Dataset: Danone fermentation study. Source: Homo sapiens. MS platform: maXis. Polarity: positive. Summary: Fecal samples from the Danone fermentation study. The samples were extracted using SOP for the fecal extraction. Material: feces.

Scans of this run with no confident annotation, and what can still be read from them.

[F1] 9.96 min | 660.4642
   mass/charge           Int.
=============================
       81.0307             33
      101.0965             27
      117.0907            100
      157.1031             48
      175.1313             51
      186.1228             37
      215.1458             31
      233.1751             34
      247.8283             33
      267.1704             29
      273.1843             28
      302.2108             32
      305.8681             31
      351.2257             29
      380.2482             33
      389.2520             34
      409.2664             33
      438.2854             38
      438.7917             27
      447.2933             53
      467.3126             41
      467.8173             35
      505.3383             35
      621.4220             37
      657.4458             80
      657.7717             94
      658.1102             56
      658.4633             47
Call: Fragments with one fitting formula: 101.0965 C6H13O+.

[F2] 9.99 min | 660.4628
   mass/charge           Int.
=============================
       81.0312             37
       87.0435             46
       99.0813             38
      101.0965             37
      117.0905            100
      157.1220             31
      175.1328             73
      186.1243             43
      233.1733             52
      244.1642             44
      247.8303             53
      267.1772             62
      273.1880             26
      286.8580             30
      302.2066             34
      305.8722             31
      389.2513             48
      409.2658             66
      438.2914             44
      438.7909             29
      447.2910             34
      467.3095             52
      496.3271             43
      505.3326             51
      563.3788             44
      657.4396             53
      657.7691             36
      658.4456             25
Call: Fragments with one fitting formula: 157.1220 C9H17O2+, 101.0965 C6H13O+, 87.0435 C4H7O2+.

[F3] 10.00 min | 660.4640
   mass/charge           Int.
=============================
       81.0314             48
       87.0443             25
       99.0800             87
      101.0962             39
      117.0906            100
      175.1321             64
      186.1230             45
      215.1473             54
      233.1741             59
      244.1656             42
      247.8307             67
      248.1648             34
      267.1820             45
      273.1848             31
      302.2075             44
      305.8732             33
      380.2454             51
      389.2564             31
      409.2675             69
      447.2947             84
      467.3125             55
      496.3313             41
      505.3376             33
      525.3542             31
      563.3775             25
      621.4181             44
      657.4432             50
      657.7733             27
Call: Fragments with one fitting formula: 101.0962 C6H13O+, 87.0443 C4H7O2+.

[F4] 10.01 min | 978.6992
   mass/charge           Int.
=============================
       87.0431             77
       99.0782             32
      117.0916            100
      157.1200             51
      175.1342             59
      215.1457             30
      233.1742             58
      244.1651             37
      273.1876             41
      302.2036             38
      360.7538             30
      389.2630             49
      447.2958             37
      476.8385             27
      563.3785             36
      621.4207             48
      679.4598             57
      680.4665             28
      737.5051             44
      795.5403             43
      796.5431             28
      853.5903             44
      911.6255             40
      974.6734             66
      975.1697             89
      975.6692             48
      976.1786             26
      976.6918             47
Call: Fragments with one fitting formula: 117.0916 C6H13O2+, 87.0431 C4H7O2+.

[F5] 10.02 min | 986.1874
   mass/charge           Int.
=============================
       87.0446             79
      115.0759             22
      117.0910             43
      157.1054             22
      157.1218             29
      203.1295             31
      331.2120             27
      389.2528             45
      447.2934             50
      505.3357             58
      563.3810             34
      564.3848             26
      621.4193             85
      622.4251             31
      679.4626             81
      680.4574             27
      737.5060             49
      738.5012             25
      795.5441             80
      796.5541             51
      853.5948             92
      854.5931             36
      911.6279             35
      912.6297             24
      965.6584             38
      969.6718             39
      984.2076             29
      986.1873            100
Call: Fragments with one fitting formula: 117.0910 C6H13O2+, 115.0759 C6H11O2+, 87.0446 C4H7O2+.

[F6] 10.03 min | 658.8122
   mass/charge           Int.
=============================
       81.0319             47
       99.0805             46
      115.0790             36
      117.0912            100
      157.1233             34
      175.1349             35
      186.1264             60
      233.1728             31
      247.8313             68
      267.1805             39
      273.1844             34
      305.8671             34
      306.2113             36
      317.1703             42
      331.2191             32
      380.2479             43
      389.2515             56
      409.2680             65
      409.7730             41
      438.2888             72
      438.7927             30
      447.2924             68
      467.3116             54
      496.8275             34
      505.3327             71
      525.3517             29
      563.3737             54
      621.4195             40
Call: Fragments with one fitting formula: 117.0912 C6H13O2+, 99.0805 C6H11O+.

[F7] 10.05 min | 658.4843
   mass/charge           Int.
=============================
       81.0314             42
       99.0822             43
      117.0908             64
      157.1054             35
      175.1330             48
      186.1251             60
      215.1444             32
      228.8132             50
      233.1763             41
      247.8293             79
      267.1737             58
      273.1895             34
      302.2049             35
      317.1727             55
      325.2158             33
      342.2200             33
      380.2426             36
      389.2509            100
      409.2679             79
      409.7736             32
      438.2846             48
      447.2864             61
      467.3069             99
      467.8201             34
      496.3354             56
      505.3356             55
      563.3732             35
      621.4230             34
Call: Fragments with one fitting formula: 117.0908 C6H13O2+.

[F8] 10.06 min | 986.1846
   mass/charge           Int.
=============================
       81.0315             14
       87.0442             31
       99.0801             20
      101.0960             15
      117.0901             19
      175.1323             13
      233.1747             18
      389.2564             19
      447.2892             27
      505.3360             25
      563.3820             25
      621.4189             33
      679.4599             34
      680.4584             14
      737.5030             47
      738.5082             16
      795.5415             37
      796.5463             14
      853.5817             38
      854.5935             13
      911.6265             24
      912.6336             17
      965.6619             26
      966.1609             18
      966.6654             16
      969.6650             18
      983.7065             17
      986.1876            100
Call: Fragments with one fitting formula: 101.0960 C6H13O+, 87.0442 C4H7O2+.
